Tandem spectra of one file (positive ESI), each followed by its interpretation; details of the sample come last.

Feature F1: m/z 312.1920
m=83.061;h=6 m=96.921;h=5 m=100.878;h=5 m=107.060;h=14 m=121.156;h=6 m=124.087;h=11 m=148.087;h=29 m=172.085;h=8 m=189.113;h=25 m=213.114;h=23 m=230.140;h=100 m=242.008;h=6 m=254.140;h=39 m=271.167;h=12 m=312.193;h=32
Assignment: By mass alone: 148.087 C8H10N3+, 124.087 C6H10N3+, 107.060 C6H7N2+, 83.061 C4H7N2+. Observed at 11.9 min.

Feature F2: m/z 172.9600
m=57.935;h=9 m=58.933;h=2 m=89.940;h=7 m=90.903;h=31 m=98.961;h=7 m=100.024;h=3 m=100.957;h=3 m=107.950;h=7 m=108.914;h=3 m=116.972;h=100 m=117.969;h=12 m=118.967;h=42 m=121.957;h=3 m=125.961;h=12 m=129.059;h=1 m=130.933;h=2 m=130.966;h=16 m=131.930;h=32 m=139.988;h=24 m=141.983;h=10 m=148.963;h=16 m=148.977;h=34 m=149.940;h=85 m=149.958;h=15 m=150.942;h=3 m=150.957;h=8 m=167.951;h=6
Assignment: Likely inorganic or metal-containing ion. Observed at 11.9 min.

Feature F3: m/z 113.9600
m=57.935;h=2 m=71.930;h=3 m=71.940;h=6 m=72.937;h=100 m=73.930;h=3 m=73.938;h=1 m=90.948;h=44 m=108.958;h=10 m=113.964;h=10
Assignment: Likely inorganic or metal-containing ion. Observed at 11.9 min.

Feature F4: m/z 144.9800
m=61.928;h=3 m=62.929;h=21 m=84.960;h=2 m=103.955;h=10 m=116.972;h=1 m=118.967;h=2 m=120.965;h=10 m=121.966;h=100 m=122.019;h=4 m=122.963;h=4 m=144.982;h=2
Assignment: Likely inorganic or metal-containing ion. Observed at 11.9 min.

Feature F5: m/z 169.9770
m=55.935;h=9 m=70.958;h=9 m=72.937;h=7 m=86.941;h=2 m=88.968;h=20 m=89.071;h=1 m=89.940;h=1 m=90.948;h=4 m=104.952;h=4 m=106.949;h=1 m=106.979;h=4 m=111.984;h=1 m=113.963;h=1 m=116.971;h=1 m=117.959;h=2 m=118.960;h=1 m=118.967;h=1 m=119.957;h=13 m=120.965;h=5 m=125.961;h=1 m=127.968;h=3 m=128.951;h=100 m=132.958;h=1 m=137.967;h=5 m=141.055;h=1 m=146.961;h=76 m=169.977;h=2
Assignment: Likely inorganic or metal-containing ion. Observed at 11.9 min.

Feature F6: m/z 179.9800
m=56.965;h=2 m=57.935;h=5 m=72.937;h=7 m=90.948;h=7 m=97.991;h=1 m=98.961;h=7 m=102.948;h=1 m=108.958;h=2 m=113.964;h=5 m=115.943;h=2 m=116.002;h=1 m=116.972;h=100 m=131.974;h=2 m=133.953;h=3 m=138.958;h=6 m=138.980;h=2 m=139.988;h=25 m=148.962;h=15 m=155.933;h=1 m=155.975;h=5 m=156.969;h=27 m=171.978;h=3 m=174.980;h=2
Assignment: Likely inorganic or metal-containing ion. Observed at 11.9 min.

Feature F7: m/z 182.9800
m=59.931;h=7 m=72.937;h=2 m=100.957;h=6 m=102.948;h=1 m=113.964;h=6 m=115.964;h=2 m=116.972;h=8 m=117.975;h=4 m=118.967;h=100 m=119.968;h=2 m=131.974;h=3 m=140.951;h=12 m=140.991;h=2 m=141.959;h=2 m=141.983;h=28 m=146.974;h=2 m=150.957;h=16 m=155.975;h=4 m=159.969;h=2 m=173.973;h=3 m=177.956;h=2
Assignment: Likely inorganic or metal-containing ion. Observed at 11.9 min.

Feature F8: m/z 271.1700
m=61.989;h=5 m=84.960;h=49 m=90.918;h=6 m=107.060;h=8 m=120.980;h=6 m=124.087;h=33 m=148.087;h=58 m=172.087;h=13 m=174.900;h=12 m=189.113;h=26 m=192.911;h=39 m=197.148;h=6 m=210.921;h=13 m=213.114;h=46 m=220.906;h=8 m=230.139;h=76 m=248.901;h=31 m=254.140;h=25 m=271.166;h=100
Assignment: By mass alone: 124.087 C6H10N3+, 107.060 C6H7N2+. Observed at 11.9 min.

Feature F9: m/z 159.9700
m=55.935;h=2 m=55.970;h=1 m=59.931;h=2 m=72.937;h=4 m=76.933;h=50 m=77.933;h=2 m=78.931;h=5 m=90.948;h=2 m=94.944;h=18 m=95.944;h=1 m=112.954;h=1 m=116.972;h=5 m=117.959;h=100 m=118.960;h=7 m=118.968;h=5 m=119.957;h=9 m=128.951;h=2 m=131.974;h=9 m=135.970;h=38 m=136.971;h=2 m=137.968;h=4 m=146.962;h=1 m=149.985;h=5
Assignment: Likely inorganic or metal-containing ion. Observed at 11.9 min.

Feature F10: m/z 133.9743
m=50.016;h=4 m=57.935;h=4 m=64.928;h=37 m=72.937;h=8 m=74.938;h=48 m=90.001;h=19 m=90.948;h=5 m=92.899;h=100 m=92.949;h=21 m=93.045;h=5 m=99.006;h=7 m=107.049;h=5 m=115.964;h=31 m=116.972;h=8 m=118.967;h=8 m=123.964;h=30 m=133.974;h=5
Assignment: Likely inorganic or metal-containing ion. Observed at 12.0 min.

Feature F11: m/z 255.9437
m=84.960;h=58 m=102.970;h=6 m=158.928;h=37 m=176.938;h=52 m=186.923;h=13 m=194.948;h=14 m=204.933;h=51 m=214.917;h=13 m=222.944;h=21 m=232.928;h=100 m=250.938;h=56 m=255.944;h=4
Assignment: Likely inorganic or metal-containing ion. Observed at 12.0 min.

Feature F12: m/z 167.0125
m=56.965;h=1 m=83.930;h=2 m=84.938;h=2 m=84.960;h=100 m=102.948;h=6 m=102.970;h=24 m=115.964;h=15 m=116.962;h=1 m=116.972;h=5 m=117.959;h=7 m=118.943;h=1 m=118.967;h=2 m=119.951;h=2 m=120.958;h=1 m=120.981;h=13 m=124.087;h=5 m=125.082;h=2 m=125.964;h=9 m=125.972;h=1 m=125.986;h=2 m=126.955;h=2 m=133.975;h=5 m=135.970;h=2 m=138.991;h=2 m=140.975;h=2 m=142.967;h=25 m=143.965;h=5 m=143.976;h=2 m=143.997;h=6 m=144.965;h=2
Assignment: Likely inorganic or metal-containing ion. Observed at 12.0 min.

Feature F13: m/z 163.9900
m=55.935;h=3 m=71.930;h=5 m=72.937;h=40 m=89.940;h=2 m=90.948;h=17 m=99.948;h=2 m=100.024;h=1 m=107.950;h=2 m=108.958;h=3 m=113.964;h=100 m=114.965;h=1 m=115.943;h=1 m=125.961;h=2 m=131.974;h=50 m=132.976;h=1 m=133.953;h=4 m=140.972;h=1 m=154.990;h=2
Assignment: Likely inorganic or metal-containing ion. Observed at 12.0 min.

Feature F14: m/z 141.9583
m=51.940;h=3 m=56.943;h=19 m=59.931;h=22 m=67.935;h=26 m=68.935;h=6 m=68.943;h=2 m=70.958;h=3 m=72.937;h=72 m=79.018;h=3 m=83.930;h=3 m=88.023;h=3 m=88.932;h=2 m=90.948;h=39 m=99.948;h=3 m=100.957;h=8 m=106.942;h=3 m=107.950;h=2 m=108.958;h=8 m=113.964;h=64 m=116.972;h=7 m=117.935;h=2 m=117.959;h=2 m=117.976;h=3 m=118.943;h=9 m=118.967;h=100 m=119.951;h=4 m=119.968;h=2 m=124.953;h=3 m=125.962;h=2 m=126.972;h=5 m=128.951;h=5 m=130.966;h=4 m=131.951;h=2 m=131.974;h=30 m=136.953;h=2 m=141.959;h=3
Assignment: Likely inorganic or metal-containing ion. Observed at 12.0 min.

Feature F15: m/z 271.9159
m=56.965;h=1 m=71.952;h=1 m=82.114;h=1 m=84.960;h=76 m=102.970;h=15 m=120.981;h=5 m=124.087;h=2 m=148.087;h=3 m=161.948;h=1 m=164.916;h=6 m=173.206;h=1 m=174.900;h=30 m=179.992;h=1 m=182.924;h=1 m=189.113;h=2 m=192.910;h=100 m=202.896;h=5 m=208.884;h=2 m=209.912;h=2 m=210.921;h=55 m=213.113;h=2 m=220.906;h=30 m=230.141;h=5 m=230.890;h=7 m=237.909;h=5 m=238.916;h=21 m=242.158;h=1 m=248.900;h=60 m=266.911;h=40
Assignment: Likely inorganic or metal-containing ion. Observed at 12.0 min.

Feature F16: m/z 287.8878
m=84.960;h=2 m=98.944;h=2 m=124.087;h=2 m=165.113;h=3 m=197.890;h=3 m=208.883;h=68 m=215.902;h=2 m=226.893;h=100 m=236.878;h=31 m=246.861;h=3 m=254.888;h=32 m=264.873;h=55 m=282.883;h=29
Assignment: Likely inorganic or metal-containing ion. Observed at 12.0 min.

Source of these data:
Organism: Homo sapiens
MS platform: Q Exactive
Study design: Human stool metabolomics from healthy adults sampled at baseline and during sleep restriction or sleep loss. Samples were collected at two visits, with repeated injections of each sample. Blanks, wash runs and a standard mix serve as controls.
Sample metadata: extract: ethanol-water (9:1); treatment: baseline (normal sleep); method: C18 reverse phase, positive mode, Q Exactive; time: visit 1; material: stool
Data set: ONR Primary - Stool
Repository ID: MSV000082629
